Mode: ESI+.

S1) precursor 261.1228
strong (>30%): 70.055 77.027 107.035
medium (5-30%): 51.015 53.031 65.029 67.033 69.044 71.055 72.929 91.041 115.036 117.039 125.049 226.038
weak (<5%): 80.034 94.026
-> Likely cyclo(tyrosyl-prolyl), O=C1NC(Cc2ccc(O)cc2)C(=O)N2CCCC12 or a close isomer (C14H16N2O3, [M+H]+). A better scan would help confirm this. Observed at 58 s.
Ranked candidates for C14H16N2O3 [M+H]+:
  cyclo(tyrosyl-prolyl), O=C1NC(Cc2ccc(O)cc2)C(=O)N2CCCC12: 86%
  something else: 14%
Peaks:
  69.044 C3H5N2+
  80.034 CH6NO3+

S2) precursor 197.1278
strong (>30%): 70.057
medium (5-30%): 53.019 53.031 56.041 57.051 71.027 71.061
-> Tentative composition C10H17N2O2+. A better scan would help confirm this. Much of the strong signal is not assigned to this ion. Observed at 59 s.

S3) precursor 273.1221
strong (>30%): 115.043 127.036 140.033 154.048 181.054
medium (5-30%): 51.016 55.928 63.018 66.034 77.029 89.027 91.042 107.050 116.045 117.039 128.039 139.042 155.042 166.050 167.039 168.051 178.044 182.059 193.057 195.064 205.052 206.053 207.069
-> The ion is C15H17N2O3+. A better scan would help confirm this. Much of the strong signal is not assigned to this ion. Observed at 59 s.

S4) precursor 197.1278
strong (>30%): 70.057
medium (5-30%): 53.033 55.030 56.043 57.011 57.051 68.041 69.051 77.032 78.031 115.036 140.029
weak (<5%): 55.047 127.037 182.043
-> Tentative composition C10H17N2O2+. A better scan would help confirm this. Much of the strong signal is not assigned to this ion. Observed at 60 s.

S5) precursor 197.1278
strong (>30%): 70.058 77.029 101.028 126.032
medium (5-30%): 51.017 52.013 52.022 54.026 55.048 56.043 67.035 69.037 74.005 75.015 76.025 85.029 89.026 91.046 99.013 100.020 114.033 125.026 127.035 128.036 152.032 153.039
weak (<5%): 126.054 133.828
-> Tentative composition C10H17N2O2+. A better scan would help confirm this. Much of the strong signal is not assigned to this ion. Observed at 60 s.

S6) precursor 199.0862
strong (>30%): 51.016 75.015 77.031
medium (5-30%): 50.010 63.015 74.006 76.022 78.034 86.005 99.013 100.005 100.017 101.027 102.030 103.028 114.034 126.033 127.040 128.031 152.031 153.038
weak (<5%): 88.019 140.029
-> The ion is C12H11N2O+. A better scan would help confirm this. Much of the strong signal is not assigned to this ion. Observed at 61 s.

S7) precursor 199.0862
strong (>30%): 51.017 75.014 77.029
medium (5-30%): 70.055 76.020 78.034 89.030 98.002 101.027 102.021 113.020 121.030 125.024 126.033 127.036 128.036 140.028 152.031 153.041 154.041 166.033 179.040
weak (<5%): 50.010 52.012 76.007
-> The ion is C12H11N2O+. A better scan would help confirm this. Much of the strong signal is not assigned to this ion. Observed at 62 s.

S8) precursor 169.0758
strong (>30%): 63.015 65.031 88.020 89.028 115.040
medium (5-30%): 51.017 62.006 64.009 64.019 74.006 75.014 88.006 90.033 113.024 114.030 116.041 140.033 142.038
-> The ion is C11H9N2+. A better scan would help confirm this. Much of the strong signal is not assigned to this ion. Observed at 63 s.

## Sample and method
Species: Antarctic bacteria
MS platform: Agilent QTOF
Preparation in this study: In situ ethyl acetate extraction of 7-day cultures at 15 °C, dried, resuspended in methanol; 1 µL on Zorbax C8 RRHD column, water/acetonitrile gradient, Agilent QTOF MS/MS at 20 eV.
Treatment: lipopolysaccharide (LPS)
Medium: IMA
Data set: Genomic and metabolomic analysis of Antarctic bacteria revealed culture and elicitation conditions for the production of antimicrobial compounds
